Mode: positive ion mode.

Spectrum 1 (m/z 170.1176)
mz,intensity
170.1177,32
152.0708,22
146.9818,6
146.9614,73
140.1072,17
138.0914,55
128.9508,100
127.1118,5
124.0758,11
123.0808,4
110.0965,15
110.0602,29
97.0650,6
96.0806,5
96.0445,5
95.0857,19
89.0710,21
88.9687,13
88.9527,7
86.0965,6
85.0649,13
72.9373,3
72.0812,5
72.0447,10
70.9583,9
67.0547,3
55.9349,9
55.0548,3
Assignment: Likely formula C9H15NO2 ([M+H]+, ion C9H16NO2+). Much of the strong signal is not assigned to this ion. tR 2.2 min.

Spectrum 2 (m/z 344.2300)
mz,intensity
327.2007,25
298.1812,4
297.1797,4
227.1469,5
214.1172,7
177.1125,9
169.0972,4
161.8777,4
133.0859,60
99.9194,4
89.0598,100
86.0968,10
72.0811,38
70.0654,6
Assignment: By mass alone: 133.0859 C6H13O3+, 89.0598 C4H9O2+, 86.0968 C5H12N+, 72.0811 C4H10N+, 70.0654 C4H8N+. Often a marker: 133.0859 (polyethylene glycol unit), 89.0598 (polyethylene glycol unit); isomers are possible. tR 2.2 min.

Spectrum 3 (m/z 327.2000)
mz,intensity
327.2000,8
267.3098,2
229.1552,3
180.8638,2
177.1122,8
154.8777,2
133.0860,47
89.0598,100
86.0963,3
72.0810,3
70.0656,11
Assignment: By mass alone: 133.0860 C6H13O3+, 89.0598 C4H9O2+, 70.0656 C4H8N+. Often a marker: 133.0860 (polyethylene glycol unit), 89.0598 (polyethylene glycol unit); isomers are possible. tR 2.2 min.

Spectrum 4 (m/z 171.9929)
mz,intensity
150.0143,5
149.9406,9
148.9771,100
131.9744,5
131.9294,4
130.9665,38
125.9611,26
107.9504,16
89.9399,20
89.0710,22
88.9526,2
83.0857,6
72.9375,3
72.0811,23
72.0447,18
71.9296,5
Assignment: Likely inorganic or metal-containing ion. tR 2.2 min.

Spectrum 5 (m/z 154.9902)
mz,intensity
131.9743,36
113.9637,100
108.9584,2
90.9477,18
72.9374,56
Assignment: Likely inorganic or metal-containing ion. tR 2.2 min.

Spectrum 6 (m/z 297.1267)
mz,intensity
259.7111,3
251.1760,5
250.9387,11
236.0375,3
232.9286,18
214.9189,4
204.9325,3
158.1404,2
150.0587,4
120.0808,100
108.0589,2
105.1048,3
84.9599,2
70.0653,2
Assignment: Likely H-Phe-Met-OH, CSCCC(NC(=O)C(N)Cc1ccccc1)C(=O)O or a close isomer (C14H20N2O3S, [M+H]+). Class: Carboxylic acids and derivatives. tR 2.2 min.
Fragment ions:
  120.0808: C8H10N+ (loss of C6H11NO3S)
Possible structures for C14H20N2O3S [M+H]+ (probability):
  0.73 H-Phe-Met-OH, CSCCC(NC(=O)C(N)Cc1ccccc1)C(=O)O
  0.27 something else

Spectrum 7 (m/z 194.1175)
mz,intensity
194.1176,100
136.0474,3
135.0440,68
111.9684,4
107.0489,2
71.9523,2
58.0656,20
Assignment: Tentatively (4-carboxyphenyl)methyl-trimethylazanium, C[N+](C)(C)Cc1ccc(C(=O)O)cc1 or a related isomer (C11H16NO2, [M]+). tR 2.1 min.
Fragment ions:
  58.0656: C3H8N+ (loss of C8H8O2)
  135.0440: C8H7O2+ (loss of C3H9N)
  194.1176: C11H16NO2+ (precursor)
Possible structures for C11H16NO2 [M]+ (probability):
  0.48 (4-carboxyphenyl)methyl-trimethylazanium, C[N+](C)(C)Cc1ccc(C(=O)O)cc1
  0.06 (3-carboxyphenyl)methyl-trimethylazanium, C[N+](C)(C)Cc1cccc(C(=O)O)c1
  0.46 something else

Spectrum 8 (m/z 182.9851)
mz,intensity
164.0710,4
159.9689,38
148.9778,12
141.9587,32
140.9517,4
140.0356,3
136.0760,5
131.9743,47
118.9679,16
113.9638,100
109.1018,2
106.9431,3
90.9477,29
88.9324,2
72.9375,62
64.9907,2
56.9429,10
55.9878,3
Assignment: Likely inorganic or metal-containing ion. tR 2.2 min.

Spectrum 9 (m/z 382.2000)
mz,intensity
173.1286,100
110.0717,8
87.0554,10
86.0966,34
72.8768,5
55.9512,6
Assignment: By mass alone: 173.1286 C8H17N2O2+, 87.0554 C3H7N2O+, 86.0966 C5H12N+. Often a marker: 86.0966 (leucine or isoleucine immonium); isomers are possible. tR 2.3 min.

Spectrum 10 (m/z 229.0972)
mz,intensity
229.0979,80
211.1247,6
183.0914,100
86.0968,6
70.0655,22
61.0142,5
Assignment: Best ion formula, uncertain: C13H13N2O2+. tR 2.3 min.
Fragment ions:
  70.0655: C4H8N+ (loss of C9H5NO2)
  183.0914: C12H11N2+ (loss of CH2O2)
  229.0979: C13H13N2O2+ (precursor)
Possible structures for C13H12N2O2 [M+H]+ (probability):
  0.32 CC1=NC(C(=O)O)Cc2c1[nH]c1ccccc21
  0.68 something else

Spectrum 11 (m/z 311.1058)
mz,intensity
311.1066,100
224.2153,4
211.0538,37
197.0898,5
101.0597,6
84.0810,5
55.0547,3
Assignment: By mass alone: 101.0597 C5H9O2+, 84.0810 C5H10N+, 55.0547 C4H7+. Formula candidates: C14H19N2O4S+ 0.41. tR 2.2 min.

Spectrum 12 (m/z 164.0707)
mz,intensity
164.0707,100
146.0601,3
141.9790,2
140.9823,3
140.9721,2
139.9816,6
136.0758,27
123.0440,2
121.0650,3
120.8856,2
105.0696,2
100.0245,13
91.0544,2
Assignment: Best ion formula, uncertain: C9H10NO2+. A better scan would help confirm this. tR 2.3 min.
Fragment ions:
  91.0544: C7H7+ (loss of C2H3NO2)
  105.0696: C8H9+ (loss of CHNO2)
  121.0650: C8H9O+ (loss of HNCO)
  123.0440: C7H7O2+ (loss of C2H3N)
  136.0758: C8H10NO+ (loss of CO)
  146.0601: C9H8NO+ (loss of H2O)
  164.0707: C9H10NO2+ (precursor)
Possible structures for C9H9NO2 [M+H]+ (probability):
  0.13 CN1CC2=C(C(=O)CC=C2)C1=O
  0.11 O=CNC=Cc1ccc(O)cc1
  0.05 4-(aziridin-1-yl)-5-methylcyclohexa-3,5-diene-1,2-dione, CC1=CC(=O)C(=O)C=C1N1CC1
  0.05 N-[(E)-2-(3-hydroxyphenyl)ethenyl]formamide, O=CNC=Cc1cccc(O)c1
  0.66 something else

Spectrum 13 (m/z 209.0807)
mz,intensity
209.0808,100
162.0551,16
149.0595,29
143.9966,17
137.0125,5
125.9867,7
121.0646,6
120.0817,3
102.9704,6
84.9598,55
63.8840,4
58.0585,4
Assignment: Best ion formula, uncertain: C11H13O4+. A better scan would help confirm this. tR 2.1 min.

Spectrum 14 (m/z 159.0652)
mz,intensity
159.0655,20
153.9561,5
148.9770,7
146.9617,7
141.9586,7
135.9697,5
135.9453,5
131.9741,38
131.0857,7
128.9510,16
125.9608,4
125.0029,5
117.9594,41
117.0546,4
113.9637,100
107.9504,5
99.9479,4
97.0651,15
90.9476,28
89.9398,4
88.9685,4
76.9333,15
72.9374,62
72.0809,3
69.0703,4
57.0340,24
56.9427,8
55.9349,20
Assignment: Best ion formula, uncertain: C7H11O4+. This spectrum alone may not be enough to confirm it. Much of the strong signal is not assigned to this ion. tR 2.2 min.

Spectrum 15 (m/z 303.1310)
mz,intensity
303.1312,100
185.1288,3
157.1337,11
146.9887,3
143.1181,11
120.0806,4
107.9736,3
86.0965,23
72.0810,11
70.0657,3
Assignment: Likely Tyrosyl-Valine, CC(C)C(NC(=O)C(N)Cc1ccc(O)cc1)C(=O)O or a close isomer (C14H20N2O4, [M+Na]+). Class: Carboxylic acids and derivatives. Another ion of the same compound would help confirm this. tR 2.2 min.
Fragment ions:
  70.0657: C4H8N+
  72.0810: C4H10N+
  86.0965: C5H12N+
  120.0806: C8H10N+ (loss of C6H10NNaO4)
  143.1181: C7H15N2O+ (loss of C7H5NaO3)
  157.1337: C8H17N2O+ (loss of C6H3NaO3)
  185.1288: C9H17N2O2+ (loss of C5H3NaO2)
  303.1312: C14H20N2NaO4+ (precursor)

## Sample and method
Source: Rattus norvegicus
Mass spectrometer: Q Exactive
Study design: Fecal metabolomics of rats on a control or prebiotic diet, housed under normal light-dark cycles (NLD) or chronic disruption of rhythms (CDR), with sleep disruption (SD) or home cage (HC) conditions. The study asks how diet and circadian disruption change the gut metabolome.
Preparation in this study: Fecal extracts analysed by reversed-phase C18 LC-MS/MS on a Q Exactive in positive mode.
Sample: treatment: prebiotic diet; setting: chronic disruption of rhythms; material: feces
Data set: ONR Primary - Rat - fecal
